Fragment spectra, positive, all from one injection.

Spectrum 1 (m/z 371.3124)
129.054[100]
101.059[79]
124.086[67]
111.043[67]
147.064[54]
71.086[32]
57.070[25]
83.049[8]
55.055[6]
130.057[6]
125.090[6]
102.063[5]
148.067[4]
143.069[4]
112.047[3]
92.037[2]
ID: Likely Di(2-ethylhexyl) adipate, CCCCC(CC)COC(=O)CCCCC(=O)OCC(CC)CCCC (C22H42O4, [M+H]+). Elutes at 21.4 min.
Structure candidates for C22H42O4 [M+H]+, most likely first: Di(2-ethylhexyl) adipate, CCCCC(CC)COC(=O)CCCCC(=O)OCC(CC)CCCC, p=0.87; none of these, p=0.13
Peak formulas, by exact mass: 147.064: C6H11O4+; 129.054: C6H9O3+; 111.043: C6H7O2+; 101.059: C5H9O2+; 83.049: C5H7O+; 71.086: C5H11+; 57.070: C4H9+; 55.055: C4H7+

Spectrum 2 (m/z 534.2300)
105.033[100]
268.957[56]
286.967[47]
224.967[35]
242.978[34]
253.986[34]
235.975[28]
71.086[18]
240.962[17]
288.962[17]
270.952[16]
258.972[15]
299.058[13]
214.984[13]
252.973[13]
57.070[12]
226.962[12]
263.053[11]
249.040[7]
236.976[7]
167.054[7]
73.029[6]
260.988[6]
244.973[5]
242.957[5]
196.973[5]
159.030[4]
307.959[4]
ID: Small ions: 71.086 C5H11+, 57.070 C4H9+. Elutes at 21.4 min.

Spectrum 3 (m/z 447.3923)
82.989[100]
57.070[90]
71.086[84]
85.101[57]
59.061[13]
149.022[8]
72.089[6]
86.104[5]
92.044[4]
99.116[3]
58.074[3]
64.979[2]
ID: Ion C26H56O3P+, likely [M+H]+ of C26H55O3P; structure open. Elutes at 21.4 min.
Structure candidates for C26H55O3P [M+H]+, most likely first: ditridecyl hydrogen phosphite, CCCCCCCCCCCCCOP(O)OCCCCCCCCCCCCC, p=0.30; bis(11-methyldodecyl) hydrogen phosphite, CC(C)CCCCCCCCCCOP(O)OCCCCCCCCCCC(C)C, p=0.07; octyl bis(3,5,5-trimethylhexyl) phosphite, CCCCCCCCOP(OCCC(C)CC(C)(C)C)OCCC(C)CC(C)(C)C, p=0.04; decyl dioctyl phosphite, CCCCCCCCCCOP(OCCCCCCCC)OCCCCCCCC, p=0.04; CC(C)CCCCCCCOP(OCCCCCC(C)C)OCCCCCC(C)C (in silico), p=0.03; none of these, p=0.52
Peak formulas, by exact mass: 85.101: C6H13+; 82.989: H4O3P+; 71.086: C5H11+; 57.070: C4H9+

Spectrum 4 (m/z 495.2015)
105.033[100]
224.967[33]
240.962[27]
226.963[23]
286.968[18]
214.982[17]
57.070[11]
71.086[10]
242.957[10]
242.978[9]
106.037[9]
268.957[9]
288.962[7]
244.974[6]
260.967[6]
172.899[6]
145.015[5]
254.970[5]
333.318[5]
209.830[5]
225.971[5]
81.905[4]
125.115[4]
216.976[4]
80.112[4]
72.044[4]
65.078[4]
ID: Small ions: 71.086 C5H11+, 57.070 C4H9+. Elutes at 21.5 min.

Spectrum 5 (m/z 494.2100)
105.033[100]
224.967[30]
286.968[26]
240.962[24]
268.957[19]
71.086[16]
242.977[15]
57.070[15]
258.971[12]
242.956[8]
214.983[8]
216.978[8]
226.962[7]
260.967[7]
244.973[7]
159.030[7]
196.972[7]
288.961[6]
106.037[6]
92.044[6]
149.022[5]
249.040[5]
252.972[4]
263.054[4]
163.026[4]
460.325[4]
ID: Small ions: 71.086 C5H11+, 57.070 C4H9+. Elutes at 21.5 min.

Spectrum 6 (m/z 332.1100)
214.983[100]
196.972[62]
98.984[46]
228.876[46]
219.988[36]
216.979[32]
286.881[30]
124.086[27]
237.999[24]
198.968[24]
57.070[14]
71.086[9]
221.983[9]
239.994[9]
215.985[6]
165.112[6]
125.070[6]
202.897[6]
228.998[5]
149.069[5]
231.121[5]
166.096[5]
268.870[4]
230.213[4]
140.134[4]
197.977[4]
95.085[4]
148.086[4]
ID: Small ions: 125.070 C6H9N2O+, 124.086 C6H10N3+, 71.086 C5H11+, 57.070 C4H9+. Elutes at 21.5 min.

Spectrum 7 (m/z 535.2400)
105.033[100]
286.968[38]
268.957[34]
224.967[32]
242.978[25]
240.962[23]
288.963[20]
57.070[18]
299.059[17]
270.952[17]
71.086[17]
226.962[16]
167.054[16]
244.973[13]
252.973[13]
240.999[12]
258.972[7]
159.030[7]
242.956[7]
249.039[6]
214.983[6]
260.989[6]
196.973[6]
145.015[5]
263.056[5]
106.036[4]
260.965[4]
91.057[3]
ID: Small ions: 71.086 C5H11+, 57.070 C4H9+. Elutes at 21.5 min.

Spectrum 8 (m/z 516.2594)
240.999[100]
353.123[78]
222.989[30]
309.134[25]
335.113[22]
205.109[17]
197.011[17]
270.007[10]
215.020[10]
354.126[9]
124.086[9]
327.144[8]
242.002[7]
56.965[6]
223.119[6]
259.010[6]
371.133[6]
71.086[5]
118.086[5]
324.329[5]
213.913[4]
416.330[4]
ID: Small ions: 124.086 C6H10N3+, 118.086 C5H12NO2+, 71.086 C5H11+. Elutes at 21.6 min.

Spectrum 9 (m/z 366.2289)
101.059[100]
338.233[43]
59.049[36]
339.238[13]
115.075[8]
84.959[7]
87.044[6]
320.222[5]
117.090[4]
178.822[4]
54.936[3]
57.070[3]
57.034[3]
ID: Small ions: 115.075 C6H11O2+, 101.059 C5H9O2+, 87.044 C4H7O2+. Elutes at 21.7 min.

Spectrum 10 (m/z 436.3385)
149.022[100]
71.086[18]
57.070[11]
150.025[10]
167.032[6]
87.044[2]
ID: Ion C26H46NO4+, likely [M+NH4]+ of C26H42O4; structure open. Elutes at 21.7 min.
Structure candidates for C26H42O4 [M+NH4]+, most likely first: Dinonyl phthalate, CCCCCCCCCOC(=O)c1ccccc1C(=O)OCCCCCCCCC, p=0.11; Octyl decyl phthalate, CCCCCCCCCCOC(=O)c1ccccc1C(=O)OCCCCCCCC, p=0.05; 1-O-heptyl 2-O-undecyl benzene-1,2-dicarboxylate, CCCCCCCCCCCOC(=O)c1ccccc1C(=O)OCCCCCCC, p=0.04; bis(2-ethylheptyl) benzene-1,2-dicarboxylate, CCCCCC(CC)COC(=O)c1ccccc1C(=O)OCC(CC)CCCCC, p=0.03; none of these, p=0.77
Peak formulas, by exact mass: 167.032: C8H7O4+; 149.022: C8H5O3+; 71.086: C5H11+; 57.070: C4H9+

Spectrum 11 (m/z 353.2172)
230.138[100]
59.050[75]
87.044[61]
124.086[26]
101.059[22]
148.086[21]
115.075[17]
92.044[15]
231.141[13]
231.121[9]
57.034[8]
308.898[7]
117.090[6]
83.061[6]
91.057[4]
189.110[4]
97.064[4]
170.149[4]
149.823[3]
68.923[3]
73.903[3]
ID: Small ions: 148.086 C8H10N3+, 124.086 C6H10N3+, 117.090 C6H13O2+, 115.075 C6H11O2+, 101.059 C5H9O2+, 87.044 C4H7O2+, 83.061 C4H7N2+. Elutes at 21.7 min.

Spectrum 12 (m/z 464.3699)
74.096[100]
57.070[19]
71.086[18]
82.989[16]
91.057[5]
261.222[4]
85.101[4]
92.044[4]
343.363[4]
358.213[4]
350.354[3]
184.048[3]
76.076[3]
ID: Ion formula probably C28H50NO4+. Elutes at 21.9 min.
Peak formulas, by exact mass: 85.101: C6H13+; 71.086: C5H11+; 57.070: C4H9+

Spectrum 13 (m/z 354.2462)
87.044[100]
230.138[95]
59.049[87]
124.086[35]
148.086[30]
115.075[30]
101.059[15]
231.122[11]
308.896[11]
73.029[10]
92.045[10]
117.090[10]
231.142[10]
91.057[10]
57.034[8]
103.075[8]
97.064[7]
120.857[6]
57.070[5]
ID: Ion C16H36NO7+, likely [M+NH4]+ of C16H32O7; structure open. Elutes at 21.9 min.
Peak formulas, by exact mass: 117.090: C6H13O2+; 115.075: C6H11O2+; 103.075: C5H11O2+; 101.059: C5H9O2+; 97.064: C6H9O+; 87.044: C4H7O2+; 73.029: C3H5O2+; 59.049: C3H7O+; 57.070: C4H9+; 57.034: C3H5O+

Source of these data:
Source: Theonella swinhoei
MS platform: Q Exactive
Study design: Extracts of whole Theonella swinhoei (yellow chemotype) sponge were compared with two Entotheonella-enriched cell fractions obtained by differential centrifugation. The aim is to link the sponge's polyketides and modified peptides to the Entotheonella symbiont.
Strain: yellow chemotype
Dataset: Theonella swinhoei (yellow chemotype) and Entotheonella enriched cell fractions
